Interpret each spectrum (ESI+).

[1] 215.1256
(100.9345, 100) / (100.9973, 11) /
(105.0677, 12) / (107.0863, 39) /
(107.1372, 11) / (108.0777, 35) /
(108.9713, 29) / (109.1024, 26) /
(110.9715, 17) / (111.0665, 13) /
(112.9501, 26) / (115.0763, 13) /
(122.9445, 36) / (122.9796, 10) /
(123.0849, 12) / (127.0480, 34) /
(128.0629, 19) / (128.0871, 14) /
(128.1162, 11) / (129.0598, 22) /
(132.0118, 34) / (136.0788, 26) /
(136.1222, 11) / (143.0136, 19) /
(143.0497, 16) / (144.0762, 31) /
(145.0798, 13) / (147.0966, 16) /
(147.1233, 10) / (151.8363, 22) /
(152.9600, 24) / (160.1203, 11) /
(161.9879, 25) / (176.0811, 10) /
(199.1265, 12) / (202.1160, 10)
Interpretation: Fragments with one fitting formula: 144.0762 C5H10N3O2+, 111.0665 C4H7N4+. No formula scored well. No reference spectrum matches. Elutes at 423 s.

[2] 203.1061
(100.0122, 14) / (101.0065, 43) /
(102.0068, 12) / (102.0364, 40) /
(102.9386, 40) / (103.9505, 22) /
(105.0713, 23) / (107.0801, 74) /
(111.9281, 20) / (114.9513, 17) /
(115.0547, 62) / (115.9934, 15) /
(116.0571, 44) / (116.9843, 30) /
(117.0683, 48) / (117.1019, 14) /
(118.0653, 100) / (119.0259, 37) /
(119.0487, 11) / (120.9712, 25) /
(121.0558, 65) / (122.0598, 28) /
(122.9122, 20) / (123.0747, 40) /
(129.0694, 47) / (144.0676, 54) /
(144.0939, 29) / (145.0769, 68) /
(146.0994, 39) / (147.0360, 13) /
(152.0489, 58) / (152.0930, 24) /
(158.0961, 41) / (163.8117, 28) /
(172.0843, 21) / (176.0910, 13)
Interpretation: Fragments with one fitting formula: 158.0961 C11H12N+, 129.0694 C10H9+, 115.0547 C9H7+. No formula scored well. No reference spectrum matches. Elutes at 487 s.

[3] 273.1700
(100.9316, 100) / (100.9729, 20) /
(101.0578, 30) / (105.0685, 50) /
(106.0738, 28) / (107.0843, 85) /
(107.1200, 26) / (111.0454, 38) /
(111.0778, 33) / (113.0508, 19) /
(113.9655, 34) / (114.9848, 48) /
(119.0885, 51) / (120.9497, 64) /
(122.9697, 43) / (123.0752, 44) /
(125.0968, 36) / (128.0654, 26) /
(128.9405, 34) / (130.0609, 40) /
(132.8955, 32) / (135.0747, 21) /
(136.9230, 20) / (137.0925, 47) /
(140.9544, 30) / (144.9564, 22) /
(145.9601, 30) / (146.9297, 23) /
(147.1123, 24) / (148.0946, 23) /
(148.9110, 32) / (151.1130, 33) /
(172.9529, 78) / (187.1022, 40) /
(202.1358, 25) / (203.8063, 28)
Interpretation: Fragments with one fitting formula: 125.0968 C8H13O+. No formula scored well. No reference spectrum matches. Elutes at 454 s.

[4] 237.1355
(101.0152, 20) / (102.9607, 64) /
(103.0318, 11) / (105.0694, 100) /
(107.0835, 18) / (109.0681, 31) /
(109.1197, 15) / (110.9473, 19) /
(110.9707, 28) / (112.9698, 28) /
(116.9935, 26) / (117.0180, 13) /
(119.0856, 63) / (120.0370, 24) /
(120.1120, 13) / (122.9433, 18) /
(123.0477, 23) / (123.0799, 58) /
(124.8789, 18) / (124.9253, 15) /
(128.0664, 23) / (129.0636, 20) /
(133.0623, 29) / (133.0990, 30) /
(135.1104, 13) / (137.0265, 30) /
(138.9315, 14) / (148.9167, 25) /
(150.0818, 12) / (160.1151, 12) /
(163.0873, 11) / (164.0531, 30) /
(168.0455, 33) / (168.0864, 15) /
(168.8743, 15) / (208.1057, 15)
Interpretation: Fragments with one fitting formula: 119.0856 C9H11+, 105.0694 C8H9+. No formula scored well. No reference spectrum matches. Elutes at 523 s.

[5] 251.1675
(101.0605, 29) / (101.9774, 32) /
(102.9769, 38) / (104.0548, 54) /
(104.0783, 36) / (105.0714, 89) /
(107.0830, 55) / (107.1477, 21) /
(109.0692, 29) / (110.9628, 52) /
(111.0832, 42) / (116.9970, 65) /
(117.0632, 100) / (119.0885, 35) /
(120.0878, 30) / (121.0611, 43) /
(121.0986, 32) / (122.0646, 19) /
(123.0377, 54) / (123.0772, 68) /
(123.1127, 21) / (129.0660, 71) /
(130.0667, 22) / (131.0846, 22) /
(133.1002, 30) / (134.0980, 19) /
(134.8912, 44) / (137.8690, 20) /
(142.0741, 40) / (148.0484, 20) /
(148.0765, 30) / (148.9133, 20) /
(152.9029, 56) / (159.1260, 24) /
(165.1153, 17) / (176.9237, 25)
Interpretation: No formula scored well. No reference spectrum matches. Elutes at 433 s.

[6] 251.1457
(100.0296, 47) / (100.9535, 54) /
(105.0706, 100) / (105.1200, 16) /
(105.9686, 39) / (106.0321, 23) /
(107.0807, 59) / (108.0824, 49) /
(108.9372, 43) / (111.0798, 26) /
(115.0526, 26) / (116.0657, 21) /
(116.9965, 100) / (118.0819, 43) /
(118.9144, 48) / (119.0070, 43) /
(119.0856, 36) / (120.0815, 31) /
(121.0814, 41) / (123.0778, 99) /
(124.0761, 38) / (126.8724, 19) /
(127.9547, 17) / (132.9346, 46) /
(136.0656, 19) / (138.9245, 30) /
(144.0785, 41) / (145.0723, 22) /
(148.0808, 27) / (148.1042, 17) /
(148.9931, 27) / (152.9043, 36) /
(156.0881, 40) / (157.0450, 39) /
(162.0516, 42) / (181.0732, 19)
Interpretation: Fragments with one fitting formula: 119.0856 C9H11+, 105.0706 C8H9+. No formula scored well. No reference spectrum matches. Elutes at 499 s.

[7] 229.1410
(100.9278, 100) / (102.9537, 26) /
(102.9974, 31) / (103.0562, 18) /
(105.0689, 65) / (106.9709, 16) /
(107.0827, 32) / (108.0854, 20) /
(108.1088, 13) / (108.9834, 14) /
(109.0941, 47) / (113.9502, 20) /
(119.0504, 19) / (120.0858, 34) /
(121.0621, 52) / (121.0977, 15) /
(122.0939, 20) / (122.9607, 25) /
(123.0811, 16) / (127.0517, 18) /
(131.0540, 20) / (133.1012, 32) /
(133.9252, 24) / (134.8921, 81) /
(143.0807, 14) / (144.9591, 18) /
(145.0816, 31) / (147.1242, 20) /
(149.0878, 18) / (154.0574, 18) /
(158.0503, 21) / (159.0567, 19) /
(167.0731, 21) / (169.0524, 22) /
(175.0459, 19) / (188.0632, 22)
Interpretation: Fragments with one fitting formula: 147.1242 C5H15N4O+. No formula scored well. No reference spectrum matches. Elutes at 452 s.

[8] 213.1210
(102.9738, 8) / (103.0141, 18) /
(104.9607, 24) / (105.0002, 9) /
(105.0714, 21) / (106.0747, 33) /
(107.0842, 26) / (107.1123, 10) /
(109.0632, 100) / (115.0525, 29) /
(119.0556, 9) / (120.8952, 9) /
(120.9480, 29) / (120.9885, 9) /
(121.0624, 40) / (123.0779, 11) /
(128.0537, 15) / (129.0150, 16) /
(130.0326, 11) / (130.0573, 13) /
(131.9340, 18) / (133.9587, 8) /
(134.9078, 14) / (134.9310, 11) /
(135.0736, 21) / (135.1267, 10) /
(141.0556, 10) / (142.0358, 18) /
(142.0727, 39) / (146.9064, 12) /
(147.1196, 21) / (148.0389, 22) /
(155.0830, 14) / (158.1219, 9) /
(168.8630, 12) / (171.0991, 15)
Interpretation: Mass differences fit C6H6 to 135.0736. No formula scored well. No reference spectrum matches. Elutes at 470 s.

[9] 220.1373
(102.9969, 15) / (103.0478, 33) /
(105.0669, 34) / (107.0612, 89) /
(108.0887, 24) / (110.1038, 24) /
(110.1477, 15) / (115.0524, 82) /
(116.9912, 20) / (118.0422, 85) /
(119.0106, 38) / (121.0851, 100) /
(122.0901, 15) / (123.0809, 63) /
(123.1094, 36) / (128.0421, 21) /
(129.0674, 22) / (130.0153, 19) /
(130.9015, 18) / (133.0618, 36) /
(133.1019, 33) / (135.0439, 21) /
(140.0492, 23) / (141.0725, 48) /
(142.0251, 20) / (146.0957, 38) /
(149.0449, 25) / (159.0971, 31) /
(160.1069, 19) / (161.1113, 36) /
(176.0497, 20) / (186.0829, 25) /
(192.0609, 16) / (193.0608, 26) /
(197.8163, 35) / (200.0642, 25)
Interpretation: No formula scored well. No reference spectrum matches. Elutes at 475 s.

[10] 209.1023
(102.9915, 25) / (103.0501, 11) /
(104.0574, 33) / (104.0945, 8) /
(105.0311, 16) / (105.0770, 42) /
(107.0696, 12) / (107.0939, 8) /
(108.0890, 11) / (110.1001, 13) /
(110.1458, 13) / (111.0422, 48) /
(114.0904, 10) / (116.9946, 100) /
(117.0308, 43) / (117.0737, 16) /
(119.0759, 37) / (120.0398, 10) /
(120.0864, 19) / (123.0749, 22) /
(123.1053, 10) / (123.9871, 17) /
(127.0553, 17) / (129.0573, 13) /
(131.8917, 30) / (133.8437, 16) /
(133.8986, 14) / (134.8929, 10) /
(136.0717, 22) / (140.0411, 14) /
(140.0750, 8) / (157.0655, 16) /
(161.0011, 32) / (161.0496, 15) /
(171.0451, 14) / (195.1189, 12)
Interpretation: Fragments with one fitting formula: 107.0696 C4H11O3+, 103.0501 C3H7N2O2+. No formula scored well. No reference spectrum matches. Elutes at 473 s.

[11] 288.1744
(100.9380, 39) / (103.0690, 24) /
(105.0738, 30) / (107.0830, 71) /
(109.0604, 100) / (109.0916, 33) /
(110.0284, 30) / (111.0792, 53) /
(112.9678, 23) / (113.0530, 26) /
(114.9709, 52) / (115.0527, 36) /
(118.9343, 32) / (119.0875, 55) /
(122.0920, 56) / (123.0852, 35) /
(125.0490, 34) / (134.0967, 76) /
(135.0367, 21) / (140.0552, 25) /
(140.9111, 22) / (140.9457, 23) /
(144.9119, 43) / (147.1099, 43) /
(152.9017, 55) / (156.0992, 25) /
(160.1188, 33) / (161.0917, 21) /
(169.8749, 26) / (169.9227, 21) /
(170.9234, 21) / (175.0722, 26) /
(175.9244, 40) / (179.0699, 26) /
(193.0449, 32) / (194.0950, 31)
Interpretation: Fragments with one fitting formula: 134.0967 C9H12N+. No formula scored well. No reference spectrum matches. Elutes at 453 s.

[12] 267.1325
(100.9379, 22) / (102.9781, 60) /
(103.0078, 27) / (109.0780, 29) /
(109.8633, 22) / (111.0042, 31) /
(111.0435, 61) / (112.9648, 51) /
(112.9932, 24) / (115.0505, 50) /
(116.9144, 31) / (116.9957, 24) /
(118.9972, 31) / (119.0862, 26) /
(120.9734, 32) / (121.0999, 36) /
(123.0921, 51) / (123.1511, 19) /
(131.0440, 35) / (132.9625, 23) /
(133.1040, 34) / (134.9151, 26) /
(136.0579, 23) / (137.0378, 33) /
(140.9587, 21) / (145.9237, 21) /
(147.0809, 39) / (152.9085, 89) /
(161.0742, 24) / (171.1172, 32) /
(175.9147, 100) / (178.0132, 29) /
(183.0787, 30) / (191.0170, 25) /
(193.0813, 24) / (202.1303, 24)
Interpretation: Fragments with one fitting formula: 115.0505 C4H7N2O2+. No formula scored well. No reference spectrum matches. Elutes at 497 s.

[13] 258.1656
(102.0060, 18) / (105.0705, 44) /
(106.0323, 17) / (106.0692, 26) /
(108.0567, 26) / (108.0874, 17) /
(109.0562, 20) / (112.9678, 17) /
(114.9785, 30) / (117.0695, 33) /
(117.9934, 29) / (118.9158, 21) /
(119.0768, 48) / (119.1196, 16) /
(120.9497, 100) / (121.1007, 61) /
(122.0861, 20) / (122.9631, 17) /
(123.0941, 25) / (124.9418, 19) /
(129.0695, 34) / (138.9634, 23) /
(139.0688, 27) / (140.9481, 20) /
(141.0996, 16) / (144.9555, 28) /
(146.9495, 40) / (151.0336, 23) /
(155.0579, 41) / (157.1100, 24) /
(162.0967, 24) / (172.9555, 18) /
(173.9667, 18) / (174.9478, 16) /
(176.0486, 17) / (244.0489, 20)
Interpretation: No formula scored well. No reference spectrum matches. Elutes at 495 s.

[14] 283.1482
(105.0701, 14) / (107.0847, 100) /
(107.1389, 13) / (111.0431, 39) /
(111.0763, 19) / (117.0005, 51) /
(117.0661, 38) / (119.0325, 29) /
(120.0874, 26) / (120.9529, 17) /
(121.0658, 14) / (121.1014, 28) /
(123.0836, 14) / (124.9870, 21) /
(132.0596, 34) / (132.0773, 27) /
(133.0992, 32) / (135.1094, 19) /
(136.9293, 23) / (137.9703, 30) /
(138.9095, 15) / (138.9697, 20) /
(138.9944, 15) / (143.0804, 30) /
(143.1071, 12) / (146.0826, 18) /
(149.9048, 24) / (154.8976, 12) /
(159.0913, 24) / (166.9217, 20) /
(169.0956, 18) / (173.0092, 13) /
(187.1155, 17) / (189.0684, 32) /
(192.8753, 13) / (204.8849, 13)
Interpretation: Fragments with one fitting formula: 143.1071 C8H15O2+, 121.1014 C9H13+, 121.0658 C8H9O+, 117.0661 C4H9N2O2+, 105.0701 C8H9+. No formula scored well. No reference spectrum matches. Elutes at 488 s.

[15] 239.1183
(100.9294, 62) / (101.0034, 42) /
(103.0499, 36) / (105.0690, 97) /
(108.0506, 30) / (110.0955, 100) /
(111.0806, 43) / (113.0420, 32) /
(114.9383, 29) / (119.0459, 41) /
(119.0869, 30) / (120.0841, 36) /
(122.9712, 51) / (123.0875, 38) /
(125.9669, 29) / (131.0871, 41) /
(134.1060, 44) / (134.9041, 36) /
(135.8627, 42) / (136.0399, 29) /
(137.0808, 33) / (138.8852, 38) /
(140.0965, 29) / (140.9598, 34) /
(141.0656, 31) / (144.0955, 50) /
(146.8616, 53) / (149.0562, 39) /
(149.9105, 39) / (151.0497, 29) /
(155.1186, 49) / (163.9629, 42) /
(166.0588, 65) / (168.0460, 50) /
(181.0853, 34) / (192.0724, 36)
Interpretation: Fragments with one fitting formula: 103.0499 C3H7N2O2+. No formula scored well. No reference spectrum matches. Elutes at 481 s.

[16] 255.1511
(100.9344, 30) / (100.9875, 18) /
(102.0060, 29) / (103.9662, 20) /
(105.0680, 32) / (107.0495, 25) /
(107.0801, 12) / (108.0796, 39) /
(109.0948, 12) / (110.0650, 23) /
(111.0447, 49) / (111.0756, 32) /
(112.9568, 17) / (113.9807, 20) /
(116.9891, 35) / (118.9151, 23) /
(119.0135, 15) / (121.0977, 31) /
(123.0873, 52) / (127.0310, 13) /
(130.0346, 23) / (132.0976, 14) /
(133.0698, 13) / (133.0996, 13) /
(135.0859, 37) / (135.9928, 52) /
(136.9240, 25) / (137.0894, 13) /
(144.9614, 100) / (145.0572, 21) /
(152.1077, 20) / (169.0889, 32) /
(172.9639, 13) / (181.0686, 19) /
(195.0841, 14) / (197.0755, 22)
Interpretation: Fragments with one fitting formula: 107.0495 C7H7O+. No formula scored well. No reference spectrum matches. Elutes at 446 s.

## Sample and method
Listed for the study as a whole: rat, mouse
Acquired on: 6530 QTOF/MS
Preparation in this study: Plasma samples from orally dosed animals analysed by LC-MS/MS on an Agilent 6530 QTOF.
Time: 1 h
Material: plasma
Study: sildenafil oral dosing in vivo data at rat, mouse
Keywords: sildenafil, in vivo, oral dosing, rat, mouse
